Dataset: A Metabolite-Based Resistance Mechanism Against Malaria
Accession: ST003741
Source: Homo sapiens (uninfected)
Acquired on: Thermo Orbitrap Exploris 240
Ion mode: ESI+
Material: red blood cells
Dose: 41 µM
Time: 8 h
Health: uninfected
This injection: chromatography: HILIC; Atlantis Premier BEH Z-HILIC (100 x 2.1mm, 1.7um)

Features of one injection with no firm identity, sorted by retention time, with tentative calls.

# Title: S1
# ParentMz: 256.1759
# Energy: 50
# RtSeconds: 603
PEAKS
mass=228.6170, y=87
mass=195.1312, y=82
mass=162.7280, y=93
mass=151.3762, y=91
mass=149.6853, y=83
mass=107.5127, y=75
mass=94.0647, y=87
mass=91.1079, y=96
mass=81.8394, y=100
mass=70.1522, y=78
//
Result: Best ion formula, uncertain: C10H26NO6+. This ion alone may not settle the call. Some main peaks are unassigned, so the spectrum may be mixed.

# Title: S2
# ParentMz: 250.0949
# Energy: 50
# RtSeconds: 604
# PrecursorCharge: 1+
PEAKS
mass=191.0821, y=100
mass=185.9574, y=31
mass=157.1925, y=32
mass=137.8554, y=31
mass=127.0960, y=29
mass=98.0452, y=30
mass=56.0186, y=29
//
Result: The ion is C10H17KN3O2+. This ion alone may not settle the call. Some main peaks are unassigned, so the spectrum may be mixed.

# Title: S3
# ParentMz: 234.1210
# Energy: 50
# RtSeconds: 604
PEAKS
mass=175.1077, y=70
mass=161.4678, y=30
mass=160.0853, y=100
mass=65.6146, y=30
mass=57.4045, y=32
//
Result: The ion is C10H17N3NaO2+. This ion alone may not settle the call.
Peaks: m/z 160.0853 C7H11N3Na+ loss of C3H6O2

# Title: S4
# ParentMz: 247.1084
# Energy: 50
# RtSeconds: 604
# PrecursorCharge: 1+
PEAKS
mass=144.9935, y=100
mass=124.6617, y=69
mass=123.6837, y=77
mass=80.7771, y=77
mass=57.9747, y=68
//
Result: The ion is C8H20N2NaO3S+. This ion alone may not settle the call. Some main peaks are unassigned, so the spectrum may be mixed.

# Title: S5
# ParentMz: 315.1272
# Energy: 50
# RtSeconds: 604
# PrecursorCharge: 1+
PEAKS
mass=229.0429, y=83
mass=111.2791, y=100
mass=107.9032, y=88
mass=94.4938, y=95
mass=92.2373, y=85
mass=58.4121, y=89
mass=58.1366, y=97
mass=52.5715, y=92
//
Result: The ion is C10H20N4NaO6+. This ion alone may not settle the call. Some main peaks are unassigned, so the spectrum may be mixed.

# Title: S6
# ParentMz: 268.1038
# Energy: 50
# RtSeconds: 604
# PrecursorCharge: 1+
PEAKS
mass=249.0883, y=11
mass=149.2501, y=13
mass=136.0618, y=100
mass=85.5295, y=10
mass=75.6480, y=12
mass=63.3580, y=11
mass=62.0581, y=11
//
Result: The ion is C10H14N5O4+.
Candidates for C10H13N5O4 [M+H]+, with the chance of each: 0.22 2-(hydroxymethyl)-5-(2-imino-1H-purin-9-yl)oxolane-3,4-diol, N=c1nc2c(c[nH]1)ncn2C1OC(CO)C(O)C1O | 0.04 Adenosine, Nc1ncnc2c1ncn2C1OC(CO)C(O)C1O | 0.04 2-(6-aminopurin-9-yl)oxane-3,4,5-triol, Nc1ncnc2c1ncn2C1OCC(O)C(O)C1O | 0.04 Nc1nncc2c1ncn2C1OC(CO)C(O)C1O | 0.66 none of these
Peaks: m/z 136.0618 C5H6N5+

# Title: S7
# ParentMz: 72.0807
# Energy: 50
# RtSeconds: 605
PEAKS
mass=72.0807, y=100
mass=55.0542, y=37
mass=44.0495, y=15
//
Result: Likely formula C4H9N ([M+H]+, ion C4H10N+).
Candidates, with the chance of each: 0.22 Pyrrolidine, C1CCNC1 as [M+H]+ | 0.03 1-aminobutan-2-ol, CCC(O)CN as [M+H-H2O]+ | 0.75 none of these
Peaks: m/z 44.0495 C2H6N+ loss of C2H4 | m/z 55.0542 C4H7+ loss of NH3 | m/z 72.0807 C4H10N+ (precursor)

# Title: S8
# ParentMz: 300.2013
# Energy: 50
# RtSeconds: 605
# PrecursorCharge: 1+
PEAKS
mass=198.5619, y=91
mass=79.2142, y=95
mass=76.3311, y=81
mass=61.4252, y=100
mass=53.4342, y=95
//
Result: Best ion formula, uncertain: C12H30NO7+. This ion alone may not settle the call. Some main peaks are unassigned, so the spectrum may be mixed.

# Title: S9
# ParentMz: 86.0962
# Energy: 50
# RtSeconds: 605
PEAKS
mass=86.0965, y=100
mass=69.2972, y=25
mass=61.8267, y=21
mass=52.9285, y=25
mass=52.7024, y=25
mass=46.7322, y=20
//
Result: The ion is C5H12N+. A better scan would help confirm this. Some main peaks are unassigned, so the spectrum may be mixed.

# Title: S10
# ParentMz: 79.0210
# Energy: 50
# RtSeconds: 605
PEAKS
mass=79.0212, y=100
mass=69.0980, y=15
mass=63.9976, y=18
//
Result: Likely Dimethyl sulfoxide, C[S+](C)[O-] (C2H6OS, [M+H]+). A better scan would help confirm this.
Candidates for C2H6OS [M+H]+, with the chance of each: 0.84 Dimethyl sulfoxide, C[S+](C)[O-] | 0.16 none of these

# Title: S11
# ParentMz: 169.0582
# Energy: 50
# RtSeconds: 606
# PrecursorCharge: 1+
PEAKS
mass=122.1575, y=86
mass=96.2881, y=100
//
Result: The ion is C5H10N2NaO3+. This ion alone may not settle the call. Some main peaks are unassigned, so the spectrum may be mixed.

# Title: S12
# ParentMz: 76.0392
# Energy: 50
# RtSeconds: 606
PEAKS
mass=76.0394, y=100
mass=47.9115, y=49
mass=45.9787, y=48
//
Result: Best ion formula, uncertain: C2H6NO2+. A better scan would help confirm this.

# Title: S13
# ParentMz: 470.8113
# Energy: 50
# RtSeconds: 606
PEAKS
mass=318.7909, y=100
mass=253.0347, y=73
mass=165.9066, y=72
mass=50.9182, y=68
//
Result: Reads as inorganic or metal-containing ion.

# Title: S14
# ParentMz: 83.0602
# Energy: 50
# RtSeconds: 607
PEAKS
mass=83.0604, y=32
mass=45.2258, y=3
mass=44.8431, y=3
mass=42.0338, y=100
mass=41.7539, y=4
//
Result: The ion is C4H7N2+. A better scan would help confirm this.
Peaks: m/z 42.0338 C2H4N+ loss of C2H3N | m/z 83.0604 C4H7N2+ (precursor)

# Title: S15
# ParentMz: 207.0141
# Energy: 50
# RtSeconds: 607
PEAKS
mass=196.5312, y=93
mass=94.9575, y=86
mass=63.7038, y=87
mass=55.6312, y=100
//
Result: Best ion formula, uncertain: C5H9KN2NaO3+. This ion alone may not settle the call. Some main peaks are unassigned, so the spectrum may be mixed.

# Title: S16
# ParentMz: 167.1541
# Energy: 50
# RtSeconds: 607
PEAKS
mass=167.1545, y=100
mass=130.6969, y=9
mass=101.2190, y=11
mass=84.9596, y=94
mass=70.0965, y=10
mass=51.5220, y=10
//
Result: Reads as inorganic or metal-containing ion. A better scan would help confirm this. The spectrum may be mixed.

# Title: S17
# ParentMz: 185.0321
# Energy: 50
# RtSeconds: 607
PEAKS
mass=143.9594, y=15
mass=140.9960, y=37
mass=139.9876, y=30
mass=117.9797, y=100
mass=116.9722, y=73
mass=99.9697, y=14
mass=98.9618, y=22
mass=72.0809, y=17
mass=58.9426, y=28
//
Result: The ion is C5H10KN2O3+. This ion alone may not settle the call. Some main peaks are unassigned, so the spectrum may be mixed. The spectrum may be mixed.

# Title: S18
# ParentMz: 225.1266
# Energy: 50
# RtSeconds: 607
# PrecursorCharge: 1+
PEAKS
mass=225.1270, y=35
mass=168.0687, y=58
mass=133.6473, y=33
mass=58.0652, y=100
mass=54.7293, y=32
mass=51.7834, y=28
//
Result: The ion is C8H21N2O3S+.
Candidates for C8H21N2O3S [M]+, with the chance of each: 0.30 3-aminopropyl-dimethyl-(3-sulfopropyl)azanium, C[N+](C)(CCCN)CCCS(=O)(=O)O | 0.70 none of these
Peaks: m/z 58.0652 C3H8N+ | m/z 168.0687 C5H14NO3S+ loss of C3H7N | m/z 225.1270 C8H21N2O3S+ (precursor)

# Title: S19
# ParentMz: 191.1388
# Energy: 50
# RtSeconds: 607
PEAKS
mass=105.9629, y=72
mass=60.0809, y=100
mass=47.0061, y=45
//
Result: Best ion formula, uncertain: C8H19N2O3+. The spectrum may be mixed.
